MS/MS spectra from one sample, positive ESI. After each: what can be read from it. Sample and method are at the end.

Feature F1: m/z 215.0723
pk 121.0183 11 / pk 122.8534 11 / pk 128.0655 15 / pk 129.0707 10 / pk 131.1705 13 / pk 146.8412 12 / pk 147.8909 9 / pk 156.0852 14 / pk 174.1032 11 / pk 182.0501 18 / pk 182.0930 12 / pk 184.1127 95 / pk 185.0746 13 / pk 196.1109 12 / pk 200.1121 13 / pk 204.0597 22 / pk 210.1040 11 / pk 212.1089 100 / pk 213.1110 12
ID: Neutral losses: C3H2O3 to 129.0707. Fragments with one fitting formula: 129.0707 C10H9+. Formula: undetermined. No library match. Retention time: 5.9 min.

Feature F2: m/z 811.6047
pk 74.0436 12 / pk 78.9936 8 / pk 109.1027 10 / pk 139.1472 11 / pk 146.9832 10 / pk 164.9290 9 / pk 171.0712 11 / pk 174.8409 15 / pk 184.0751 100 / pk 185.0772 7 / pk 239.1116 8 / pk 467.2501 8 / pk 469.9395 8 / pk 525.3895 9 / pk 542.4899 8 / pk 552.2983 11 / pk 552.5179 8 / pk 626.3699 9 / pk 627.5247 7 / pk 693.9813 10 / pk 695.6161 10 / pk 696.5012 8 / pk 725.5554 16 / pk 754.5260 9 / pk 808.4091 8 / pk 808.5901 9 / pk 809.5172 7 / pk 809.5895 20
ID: Tentatively the lipid PC 38:4 (C46H84NO8P, [M+H]+). The selected precursor is its M+1 isotope peak. Estimated probability 0.58. Retention time: 8.0 min.

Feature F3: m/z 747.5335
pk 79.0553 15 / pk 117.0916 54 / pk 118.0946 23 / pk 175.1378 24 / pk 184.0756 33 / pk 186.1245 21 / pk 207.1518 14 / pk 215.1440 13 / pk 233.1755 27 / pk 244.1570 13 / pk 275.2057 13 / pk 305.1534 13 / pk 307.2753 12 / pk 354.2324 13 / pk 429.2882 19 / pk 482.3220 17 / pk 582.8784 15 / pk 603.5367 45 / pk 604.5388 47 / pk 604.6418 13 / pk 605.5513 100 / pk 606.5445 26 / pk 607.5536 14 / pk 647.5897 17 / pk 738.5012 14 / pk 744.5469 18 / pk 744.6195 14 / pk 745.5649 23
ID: Fragments with one fitting formula: 79.0553 C6H7+. Formula: undetermined. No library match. Retention time: 9.7 min.

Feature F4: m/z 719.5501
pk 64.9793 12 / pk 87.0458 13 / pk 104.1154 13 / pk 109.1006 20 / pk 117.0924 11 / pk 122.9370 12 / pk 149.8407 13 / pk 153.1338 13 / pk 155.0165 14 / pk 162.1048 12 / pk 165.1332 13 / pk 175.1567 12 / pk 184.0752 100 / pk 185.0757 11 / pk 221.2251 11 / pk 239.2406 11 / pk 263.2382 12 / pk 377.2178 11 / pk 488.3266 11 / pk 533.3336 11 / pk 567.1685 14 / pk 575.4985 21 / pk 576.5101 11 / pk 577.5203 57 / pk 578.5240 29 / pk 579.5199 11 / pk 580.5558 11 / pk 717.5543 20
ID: Fragments with one fitting formula: 117.0924 C6H13O2+. Formula: undetermined. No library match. Retention time: 10.2 min.

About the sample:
Mass spectrometer: maXis
Preparation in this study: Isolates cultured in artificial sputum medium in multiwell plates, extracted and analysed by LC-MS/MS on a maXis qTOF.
Sample metadata: run type: pooled QC
Project: CF Strains ASM Media
